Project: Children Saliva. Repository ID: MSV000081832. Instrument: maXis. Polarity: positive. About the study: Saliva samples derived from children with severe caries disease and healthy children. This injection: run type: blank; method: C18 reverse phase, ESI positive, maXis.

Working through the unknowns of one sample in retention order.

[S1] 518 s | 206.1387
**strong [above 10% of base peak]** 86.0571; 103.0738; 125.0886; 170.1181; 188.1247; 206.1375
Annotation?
Ion C9H20NO4+, likely [M+H]+ of C9H19NO4; structure open.

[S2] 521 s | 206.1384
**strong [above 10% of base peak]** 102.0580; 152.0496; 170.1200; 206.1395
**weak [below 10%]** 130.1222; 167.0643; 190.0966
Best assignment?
Best ion formula, uncertain: C9H20NO4+.

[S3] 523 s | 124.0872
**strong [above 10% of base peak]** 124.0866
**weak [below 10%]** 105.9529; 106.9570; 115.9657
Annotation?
Best ion formula, uncertain: C6H10N3+. This scan alone may not settle the call.

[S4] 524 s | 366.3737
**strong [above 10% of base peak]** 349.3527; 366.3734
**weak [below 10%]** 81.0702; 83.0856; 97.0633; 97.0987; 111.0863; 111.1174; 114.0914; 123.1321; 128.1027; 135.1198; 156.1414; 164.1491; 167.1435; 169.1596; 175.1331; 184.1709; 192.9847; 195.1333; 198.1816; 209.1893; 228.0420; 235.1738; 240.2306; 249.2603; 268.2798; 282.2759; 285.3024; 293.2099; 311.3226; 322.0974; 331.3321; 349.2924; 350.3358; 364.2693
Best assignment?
Best ion formula, uncertain: C24H48NO+.

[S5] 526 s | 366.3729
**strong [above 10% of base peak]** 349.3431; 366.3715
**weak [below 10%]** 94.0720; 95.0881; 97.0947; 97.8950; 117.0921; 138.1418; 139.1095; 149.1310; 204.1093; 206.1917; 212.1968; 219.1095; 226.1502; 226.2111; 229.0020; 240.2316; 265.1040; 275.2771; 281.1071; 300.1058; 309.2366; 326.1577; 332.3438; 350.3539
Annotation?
Best ion formula, uncertain: C24H48NO+.

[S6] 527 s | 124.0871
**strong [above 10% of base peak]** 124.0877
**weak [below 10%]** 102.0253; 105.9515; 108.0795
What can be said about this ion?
Best ion formula, uncertain: C6H10N3+.

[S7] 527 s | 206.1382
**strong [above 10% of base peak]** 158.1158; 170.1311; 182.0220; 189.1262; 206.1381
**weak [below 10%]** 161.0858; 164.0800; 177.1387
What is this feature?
Ion formula C9H20NO4+; adduct and structure open. This scan alone may not settle the call.

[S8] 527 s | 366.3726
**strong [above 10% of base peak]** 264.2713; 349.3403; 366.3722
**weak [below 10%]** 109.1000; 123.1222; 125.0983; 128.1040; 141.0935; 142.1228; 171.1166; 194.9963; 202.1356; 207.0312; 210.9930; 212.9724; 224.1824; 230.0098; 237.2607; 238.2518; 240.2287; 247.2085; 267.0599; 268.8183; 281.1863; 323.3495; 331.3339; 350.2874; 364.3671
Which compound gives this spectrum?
Best ion formula, uncertain: C24H48NO+. This scan alone may not settle the call.

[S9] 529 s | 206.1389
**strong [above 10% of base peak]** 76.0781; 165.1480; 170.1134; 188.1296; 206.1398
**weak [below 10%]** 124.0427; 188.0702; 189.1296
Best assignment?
Ion formula C9H20NO4+; adduct and structure open.

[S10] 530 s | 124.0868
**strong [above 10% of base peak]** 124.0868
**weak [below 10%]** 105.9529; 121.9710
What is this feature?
Best ion formula, uncertain: C6H10N3+. This scan alone may not settle the call.

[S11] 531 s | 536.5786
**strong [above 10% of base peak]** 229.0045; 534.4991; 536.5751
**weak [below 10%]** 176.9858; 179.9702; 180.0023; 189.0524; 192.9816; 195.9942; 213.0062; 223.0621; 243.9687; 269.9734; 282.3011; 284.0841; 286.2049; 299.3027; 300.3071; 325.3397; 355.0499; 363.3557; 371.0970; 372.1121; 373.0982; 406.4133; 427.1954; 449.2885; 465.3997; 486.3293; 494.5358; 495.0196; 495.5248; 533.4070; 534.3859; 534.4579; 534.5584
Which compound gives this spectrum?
Best ion formula, uncertain: C36H74NO+. This scan alone may not settle the call.

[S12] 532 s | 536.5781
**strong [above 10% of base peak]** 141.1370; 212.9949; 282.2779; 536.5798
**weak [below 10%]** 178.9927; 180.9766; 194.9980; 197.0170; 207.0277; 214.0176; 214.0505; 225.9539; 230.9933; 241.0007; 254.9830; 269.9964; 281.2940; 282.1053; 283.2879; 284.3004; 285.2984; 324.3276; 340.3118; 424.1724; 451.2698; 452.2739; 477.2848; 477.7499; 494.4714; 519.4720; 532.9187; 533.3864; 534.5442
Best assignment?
Best ion formula, uncertain: C36H74NO+.

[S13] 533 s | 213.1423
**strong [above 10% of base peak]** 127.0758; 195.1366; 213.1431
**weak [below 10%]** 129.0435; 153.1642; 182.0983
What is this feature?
Unknown.

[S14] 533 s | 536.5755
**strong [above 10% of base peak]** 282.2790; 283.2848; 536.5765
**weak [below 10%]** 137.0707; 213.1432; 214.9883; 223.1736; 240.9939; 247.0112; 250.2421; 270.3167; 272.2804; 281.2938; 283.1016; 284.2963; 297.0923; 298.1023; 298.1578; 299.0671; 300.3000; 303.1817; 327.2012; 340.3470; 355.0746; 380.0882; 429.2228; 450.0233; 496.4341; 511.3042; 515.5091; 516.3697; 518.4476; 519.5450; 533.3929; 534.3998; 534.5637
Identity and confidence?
Best ion formula, uncertain: C36H74NO+.

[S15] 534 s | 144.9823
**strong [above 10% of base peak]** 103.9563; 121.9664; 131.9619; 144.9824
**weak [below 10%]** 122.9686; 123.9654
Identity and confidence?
Probably not a sample metabolite as such: iron adduct ion, FeC3H7NO2+. This scan alone may not settle the call.

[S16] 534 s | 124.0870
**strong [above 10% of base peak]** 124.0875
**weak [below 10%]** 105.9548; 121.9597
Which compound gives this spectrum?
Best ion formula, uncertain: C6H10N3+. This scan alone may not settle the call.
